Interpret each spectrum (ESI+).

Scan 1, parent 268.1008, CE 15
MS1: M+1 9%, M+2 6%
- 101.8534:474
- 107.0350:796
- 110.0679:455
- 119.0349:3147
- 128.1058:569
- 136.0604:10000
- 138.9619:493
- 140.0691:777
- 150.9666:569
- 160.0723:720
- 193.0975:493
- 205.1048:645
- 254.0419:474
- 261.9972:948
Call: Mass differences fit C5H8O4 to 136.0604. Tentative formulas, best first: C9H18NO8+, score 0.10. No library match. RT 1.4 min.

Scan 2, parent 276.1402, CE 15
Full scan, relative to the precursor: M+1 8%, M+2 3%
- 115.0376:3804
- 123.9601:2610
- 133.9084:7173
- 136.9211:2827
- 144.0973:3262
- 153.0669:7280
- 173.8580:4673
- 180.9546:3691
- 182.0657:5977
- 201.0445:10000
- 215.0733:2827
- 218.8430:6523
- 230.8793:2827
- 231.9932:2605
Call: Mass differences fit C5H8O4 to 144.0973. No formula scored well. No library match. RT 1.4 min.

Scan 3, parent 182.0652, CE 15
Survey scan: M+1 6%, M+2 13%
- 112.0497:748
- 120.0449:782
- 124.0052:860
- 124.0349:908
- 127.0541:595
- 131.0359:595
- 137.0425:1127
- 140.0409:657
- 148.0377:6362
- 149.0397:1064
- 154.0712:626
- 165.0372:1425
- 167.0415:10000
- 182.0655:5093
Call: By mass alone: 112.0497 C4H6N3O+. No formula scored well. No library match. RT 1.5 min.

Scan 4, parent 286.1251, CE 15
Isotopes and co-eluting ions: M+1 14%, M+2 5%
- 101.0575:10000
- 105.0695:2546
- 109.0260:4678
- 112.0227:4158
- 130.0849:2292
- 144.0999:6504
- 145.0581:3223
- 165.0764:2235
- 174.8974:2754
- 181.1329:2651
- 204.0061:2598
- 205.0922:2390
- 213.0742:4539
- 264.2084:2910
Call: No formula scored well. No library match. RT 1.7 min.

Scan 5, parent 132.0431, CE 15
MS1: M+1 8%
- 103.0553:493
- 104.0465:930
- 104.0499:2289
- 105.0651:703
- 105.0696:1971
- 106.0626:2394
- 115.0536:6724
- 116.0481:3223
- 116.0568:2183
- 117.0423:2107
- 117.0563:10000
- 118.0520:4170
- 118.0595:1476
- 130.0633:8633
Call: Best ion formula, uncertain: C8H6NO+. This scan alone may not settle the call. Much of the strong signal is not assigned to this ion. RT 2.0 min.

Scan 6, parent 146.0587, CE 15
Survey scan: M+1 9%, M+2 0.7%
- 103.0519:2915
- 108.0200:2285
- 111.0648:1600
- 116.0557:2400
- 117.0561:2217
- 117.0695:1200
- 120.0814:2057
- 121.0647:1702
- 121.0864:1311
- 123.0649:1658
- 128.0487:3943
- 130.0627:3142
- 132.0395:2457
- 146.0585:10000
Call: Mass differences fit H2O to 128.0487, HNCO to 103.0519. No formula scored well. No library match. RT 2.0 min.

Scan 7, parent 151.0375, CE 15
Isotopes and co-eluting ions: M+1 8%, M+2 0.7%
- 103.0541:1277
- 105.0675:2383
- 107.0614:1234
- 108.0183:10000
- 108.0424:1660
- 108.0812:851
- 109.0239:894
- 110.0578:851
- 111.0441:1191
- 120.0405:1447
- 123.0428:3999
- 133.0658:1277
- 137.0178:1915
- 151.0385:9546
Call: Ion formula C8H7O3+; adduct and structure open. This scan alone may not settle the call. Much of the strong signal is not assigned to this ion. RT 2.0 min.

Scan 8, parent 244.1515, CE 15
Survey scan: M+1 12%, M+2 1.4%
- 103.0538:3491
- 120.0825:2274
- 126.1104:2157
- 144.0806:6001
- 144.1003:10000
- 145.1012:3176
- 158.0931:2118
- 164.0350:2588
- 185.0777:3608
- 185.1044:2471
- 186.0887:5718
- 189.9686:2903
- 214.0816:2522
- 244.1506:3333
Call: Mass differences fit C3H9N to 185.0777. No formula scored well. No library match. RT 2.1 min.

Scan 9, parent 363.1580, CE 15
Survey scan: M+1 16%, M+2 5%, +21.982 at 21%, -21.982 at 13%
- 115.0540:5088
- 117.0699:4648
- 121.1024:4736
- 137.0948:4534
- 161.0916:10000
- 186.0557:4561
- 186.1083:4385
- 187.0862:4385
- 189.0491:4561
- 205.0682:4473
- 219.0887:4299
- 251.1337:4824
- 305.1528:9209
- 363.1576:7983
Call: By mass alone: 161.0916 C6H13N2O3+, 121.1024 C9H13+, 117.0699 C9H9+. No formula scored well. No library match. RT 2.2 min.

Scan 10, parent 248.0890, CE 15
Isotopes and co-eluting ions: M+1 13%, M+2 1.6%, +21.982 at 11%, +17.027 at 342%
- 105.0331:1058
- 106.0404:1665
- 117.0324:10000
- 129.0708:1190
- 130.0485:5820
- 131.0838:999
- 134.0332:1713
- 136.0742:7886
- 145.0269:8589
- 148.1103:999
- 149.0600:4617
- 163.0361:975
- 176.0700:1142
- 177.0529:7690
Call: Best ion formula, uncertain: C11H15NNaO4+. This ion alone may not settle the call. Estimated probability 0.78. RT 2.3 min.
Peaks: m/z 105.0331 C7H5O+ loss of C4H10NNaO3; m/z 129.0708 C10H9+ loss of CH6NNaO4; m/z 130.0485 C3H9NNaO3+ loss of C8H6O; m/z 136.0742 C6H11NNaO+ loss of C5H4O3; m/z 145.0269 C7H6NaO2+ loss of C4H9NO2; m/z 148.1103 C8H15NNa+ loss of C3O4; m/z 149.0600 C9H9O2+ loss of C2H6NNaO2; m/z 163.0361 C7H8NaO3+ loss of C4H7NO; m/z 176.0700 C10H10NO2+ loss of CH5NaO2; m/z 177.0529 C8H10NaO3+ loss of C3H5NO

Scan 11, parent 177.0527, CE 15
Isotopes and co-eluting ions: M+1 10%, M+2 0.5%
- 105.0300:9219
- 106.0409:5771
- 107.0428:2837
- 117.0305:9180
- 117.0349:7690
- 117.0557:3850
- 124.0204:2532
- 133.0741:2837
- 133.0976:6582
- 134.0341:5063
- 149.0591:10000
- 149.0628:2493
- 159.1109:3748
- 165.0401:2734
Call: Mass differences fit CO to 149.0591. No formula scored well. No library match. RT 2.4 min.

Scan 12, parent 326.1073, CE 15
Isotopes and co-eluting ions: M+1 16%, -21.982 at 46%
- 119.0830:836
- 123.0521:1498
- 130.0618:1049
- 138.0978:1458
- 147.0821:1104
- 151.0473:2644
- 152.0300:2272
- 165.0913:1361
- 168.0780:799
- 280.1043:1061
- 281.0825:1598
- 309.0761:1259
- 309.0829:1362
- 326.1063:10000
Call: Mass differences fit NH3 to 309.0829, CH2O2 to 280.1043. No formula scored well. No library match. RT 2.4 min.

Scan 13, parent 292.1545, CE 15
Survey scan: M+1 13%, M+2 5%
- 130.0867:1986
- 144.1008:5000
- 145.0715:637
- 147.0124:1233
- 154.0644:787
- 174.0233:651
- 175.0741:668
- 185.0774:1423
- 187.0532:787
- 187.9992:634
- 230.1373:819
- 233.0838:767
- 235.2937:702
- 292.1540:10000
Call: Tentative formulas, best first: C16H22NO4+, score 0.64. Assuming C16H22NO4+: assigned ions: 175.0741 C11H11O2+, 154.0644 C11H8N+, 144.1008 C7H14NO2+, 130.0867 C6H12NO2+. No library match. RT 2.4 min.

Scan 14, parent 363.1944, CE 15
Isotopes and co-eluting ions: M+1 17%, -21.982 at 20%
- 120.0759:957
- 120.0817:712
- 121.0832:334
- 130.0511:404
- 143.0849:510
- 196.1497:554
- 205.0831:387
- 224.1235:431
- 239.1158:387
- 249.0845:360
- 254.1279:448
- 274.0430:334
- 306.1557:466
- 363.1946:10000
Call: By mass alone: 120.0817 C8H10N+. Often a marker: 120.0817 (phenylalanine immonium); isomers are possible. No formula scored well. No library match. RT 2.5 min.

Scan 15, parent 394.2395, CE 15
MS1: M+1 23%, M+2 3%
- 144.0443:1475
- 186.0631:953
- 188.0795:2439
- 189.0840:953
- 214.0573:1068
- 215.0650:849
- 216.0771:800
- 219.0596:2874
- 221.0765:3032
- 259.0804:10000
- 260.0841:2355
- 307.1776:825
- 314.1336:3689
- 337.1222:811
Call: No formula scored well. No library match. RT 2.5 min.

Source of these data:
Acquired on: Waters SYNAPT G2-S
